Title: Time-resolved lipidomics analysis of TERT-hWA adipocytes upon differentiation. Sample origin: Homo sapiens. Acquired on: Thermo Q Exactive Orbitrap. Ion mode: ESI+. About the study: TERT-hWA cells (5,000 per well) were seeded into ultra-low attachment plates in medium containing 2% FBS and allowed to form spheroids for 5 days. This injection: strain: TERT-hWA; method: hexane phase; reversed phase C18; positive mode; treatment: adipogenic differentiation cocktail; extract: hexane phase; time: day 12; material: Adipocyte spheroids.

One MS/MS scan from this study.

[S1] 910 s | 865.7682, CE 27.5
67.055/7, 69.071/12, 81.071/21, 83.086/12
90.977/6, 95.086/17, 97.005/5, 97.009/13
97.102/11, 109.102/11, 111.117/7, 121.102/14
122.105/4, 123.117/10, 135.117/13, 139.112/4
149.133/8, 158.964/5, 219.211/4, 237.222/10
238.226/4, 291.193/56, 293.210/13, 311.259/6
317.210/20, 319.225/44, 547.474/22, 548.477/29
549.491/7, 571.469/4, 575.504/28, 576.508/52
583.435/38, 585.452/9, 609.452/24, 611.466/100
Ion formula C53H102NO7+; adduct and structure open. What was isolated is the M+1 isotope of that ion. The spectrum may be mixed.
